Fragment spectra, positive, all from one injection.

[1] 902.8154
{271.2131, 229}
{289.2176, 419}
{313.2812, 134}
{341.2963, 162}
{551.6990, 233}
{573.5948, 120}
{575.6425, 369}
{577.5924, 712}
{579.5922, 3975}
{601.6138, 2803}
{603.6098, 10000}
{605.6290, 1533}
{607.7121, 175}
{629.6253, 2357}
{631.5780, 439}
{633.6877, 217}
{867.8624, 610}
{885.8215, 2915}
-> The ion is C57H108NO6+. Retention time: 4301 s.

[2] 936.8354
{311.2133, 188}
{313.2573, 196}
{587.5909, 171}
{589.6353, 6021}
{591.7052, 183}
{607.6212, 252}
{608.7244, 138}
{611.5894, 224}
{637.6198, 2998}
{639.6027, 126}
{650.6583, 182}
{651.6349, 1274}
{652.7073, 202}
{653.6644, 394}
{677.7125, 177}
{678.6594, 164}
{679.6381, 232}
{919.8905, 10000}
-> Ion formula probably C61H110NO5+. This scan alone may not settle the call. Retention time: 4302 s.

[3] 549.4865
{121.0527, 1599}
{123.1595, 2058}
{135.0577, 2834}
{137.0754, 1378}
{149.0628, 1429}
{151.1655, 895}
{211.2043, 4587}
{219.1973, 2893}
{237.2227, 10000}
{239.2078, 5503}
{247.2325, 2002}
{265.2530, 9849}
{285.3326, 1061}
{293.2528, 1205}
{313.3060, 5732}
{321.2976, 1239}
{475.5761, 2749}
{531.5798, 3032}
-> Ion formula probably C35H65O4+. Retention time: 4303 s.

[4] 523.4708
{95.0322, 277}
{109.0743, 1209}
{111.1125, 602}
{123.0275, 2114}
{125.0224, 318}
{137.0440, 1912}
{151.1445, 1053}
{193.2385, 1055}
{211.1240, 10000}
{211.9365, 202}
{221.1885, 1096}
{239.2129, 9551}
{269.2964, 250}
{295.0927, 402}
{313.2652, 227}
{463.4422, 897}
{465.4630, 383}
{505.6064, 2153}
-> The ion is C33H63O4+. This scan alone may not settle the call. Some main peaks are unassigned, so the spectrum may be mixed. Retention time: 4304 s.

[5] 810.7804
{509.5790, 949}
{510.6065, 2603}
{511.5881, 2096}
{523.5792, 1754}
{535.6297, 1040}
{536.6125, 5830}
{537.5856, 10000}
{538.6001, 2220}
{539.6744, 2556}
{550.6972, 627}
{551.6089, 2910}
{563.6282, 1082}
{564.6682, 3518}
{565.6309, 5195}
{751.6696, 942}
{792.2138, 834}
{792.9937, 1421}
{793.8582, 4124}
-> Ion formula probably C51H102NO5+. The selected precursor is its M+2 isotope peak. Retention time: 4305 s.

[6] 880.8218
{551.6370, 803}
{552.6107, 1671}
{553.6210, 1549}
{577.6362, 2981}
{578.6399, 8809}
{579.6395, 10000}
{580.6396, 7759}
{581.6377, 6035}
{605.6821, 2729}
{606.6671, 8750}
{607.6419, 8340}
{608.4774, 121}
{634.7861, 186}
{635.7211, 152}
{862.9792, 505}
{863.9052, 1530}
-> Ion formula probably C55H108NO6+. The selected precursor is its M+2 isotope peak. Retention time: 4308 s.

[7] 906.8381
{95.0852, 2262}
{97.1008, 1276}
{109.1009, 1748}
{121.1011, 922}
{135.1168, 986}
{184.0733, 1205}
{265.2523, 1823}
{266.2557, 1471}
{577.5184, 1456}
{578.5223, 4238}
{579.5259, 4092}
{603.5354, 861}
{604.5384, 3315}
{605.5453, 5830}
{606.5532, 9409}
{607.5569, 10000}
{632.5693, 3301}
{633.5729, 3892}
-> The ion is C57H110NO6+. The selected precursor is its M+2 isotope peak. Retention time: 4308 s.

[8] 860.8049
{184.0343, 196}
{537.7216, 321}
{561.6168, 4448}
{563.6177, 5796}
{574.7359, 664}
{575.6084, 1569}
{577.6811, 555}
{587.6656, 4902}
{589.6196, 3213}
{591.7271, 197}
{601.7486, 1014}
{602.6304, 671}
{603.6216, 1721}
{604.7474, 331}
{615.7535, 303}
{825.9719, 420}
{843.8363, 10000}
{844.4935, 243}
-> Ion formula probably C55H106NO5+. This scan alone may not settle the call. Retention time: 4309 s.

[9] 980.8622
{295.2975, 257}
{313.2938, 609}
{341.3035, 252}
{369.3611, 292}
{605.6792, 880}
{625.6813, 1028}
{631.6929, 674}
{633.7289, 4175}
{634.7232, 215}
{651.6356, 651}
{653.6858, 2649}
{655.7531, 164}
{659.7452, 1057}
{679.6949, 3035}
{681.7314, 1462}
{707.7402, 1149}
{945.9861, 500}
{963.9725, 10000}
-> Ion formula probably C63H114NO6+. Retention time: 4309 s.

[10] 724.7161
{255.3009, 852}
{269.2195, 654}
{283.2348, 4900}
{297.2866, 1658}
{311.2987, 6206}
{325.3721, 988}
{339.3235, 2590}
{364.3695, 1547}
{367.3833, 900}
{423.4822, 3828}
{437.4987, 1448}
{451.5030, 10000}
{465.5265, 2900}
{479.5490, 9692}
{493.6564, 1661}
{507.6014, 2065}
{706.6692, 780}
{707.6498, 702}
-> Ion formula probably C46H94NO4+. This scan alone may not settle the call. Some main peaks are unassigned, so the spectrum may be mixed. Retention time: 4310 s.

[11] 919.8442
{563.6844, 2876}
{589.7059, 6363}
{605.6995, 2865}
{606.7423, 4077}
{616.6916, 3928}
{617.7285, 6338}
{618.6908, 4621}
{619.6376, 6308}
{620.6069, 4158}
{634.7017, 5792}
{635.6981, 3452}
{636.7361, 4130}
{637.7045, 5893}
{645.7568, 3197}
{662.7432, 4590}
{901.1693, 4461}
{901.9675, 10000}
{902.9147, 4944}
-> Ion formula probably C57H111N2O6+. This ion alone may not settle the call. Retention time: 4311 s.

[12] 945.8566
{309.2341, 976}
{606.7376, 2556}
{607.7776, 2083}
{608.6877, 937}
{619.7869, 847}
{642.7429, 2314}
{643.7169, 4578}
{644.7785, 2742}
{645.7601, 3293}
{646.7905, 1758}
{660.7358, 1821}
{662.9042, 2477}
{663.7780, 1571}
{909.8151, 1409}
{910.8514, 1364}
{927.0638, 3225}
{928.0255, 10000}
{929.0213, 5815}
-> Ion formula probably C59H113N2O6+. This ion alone may not settle the call. Retention time: 4314 s.

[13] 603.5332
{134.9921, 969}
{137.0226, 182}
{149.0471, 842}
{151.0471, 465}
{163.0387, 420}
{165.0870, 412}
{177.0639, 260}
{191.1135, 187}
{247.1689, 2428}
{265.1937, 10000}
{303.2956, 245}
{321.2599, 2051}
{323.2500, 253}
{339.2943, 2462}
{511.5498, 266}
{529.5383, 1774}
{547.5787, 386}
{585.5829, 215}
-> Ion formula probably C39H71O4+. Retention time: 4315 s.

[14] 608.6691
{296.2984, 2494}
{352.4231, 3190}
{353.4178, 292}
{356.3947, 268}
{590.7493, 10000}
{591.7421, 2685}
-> Reads as inorganic or metal-containing ion. (p = 0.80). Retention time: 4317 s.

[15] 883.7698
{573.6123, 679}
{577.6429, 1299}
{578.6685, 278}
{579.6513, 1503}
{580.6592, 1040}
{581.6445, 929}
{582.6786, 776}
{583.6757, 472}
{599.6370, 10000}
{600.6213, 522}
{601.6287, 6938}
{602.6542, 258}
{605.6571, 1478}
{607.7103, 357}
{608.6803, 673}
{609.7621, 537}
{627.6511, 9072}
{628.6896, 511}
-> The ion is C55H104NaO6+. This scan alone may not settle the call. Retention time: 4317 s.

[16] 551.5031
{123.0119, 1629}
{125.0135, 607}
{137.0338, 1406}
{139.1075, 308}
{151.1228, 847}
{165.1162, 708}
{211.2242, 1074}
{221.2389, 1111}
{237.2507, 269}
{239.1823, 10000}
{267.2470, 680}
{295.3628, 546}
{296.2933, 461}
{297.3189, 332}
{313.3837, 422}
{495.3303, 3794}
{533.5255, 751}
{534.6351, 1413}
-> The ion is C35H67O4+. This scan alone may not settle the call. Retention time: 4319 s.

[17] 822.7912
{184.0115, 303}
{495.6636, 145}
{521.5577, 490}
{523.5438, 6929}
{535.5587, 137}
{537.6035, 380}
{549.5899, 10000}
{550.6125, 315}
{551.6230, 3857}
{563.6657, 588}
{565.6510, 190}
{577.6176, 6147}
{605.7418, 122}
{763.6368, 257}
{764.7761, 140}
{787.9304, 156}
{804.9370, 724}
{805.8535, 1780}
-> The ion is C52H104NO5+. This scan alone may not settle the call. Retention time: 4321 s.

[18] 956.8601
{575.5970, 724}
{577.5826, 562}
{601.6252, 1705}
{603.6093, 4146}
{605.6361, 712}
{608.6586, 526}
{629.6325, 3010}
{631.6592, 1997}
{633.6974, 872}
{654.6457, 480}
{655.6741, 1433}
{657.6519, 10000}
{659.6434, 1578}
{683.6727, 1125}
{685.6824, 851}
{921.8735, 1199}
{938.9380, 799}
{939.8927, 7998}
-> Ion formula probably C61H114NO6+. Retention time: 4323 s.
Peak assignments: 685.6824 = C47H89O2+ | 657.6519 = C45H85O2+ | 655.6741 = C46H87O+ | 603.6093 = C41H79O2+ | 601.6252 = C42H81O+

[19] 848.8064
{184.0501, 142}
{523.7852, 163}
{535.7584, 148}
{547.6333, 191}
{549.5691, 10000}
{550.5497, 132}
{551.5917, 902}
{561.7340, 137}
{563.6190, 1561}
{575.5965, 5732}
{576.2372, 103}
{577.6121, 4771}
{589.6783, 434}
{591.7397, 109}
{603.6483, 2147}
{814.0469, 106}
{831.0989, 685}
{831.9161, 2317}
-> Ion formula probably C54H106NO5+. This scan alone may not settle the call. Retention time: 4324 s.

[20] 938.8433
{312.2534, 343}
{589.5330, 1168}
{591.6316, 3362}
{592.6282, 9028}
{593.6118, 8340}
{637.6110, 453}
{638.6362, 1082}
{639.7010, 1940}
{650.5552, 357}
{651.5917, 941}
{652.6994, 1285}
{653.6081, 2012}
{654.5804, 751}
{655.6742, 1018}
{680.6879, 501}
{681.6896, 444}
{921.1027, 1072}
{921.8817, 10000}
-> Ion formula probably C61H110NO5+. The selected precursor is its M+2 isotope peak. Retention time: 4327 s.

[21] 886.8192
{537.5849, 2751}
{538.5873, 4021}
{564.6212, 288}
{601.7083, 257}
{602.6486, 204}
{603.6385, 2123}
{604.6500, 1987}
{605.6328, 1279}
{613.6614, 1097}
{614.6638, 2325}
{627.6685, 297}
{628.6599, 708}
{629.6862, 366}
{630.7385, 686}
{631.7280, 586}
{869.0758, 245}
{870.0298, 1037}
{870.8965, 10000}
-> Ion formula probably C57H108NO5+. This scan alone may not settle the call. Retention time: 4328 s.

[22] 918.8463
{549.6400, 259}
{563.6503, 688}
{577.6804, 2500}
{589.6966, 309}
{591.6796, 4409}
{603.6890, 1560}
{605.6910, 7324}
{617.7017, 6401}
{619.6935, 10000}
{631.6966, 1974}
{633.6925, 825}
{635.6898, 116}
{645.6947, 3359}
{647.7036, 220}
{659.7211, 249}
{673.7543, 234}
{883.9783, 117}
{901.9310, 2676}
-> Ion formula probably C58H112NO6+. Retention time: 4332 s.

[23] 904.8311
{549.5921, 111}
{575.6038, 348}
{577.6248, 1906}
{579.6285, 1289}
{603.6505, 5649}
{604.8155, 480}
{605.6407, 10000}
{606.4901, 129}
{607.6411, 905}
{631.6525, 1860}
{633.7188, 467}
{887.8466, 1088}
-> Ion formula probably C57H110NO6+. This scan alone may not settle the call. Retention time: 4332 s.

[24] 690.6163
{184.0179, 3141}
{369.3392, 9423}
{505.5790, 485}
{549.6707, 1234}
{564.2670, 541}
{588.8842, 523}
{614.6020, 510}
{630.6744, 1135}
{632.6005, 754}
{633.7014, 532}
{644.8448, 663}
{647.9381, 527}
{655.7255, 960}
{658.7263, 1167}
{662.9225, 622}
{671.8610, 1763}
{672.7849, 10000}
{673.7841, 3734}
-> Reads as inorganic or metal-containing ion. (p = 0.65). Retention time: 4335 s.

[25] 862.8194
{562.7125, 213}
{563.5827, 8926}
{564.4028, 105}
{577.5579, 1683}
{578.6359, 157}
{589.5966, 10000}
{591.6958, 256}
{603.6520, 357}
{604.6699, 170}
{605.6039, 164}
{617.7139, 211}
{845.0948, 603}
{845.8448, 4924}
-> Ion formula probably C55H108NO5+. This scan alone may not settle the call. Retention time: 4336 s.

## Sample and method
Organism: Homo sapiens
Mass spectrometer: LTQ Orbitrap Velos
Preparation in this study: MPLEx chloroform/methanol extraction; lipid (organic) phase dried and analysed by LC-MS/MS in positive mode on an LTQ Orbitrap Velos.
Material: Calu-3 2B4 cells
Method: lipidomics, positive mode
Time: 24 hours
Treatment: mock infection
Study: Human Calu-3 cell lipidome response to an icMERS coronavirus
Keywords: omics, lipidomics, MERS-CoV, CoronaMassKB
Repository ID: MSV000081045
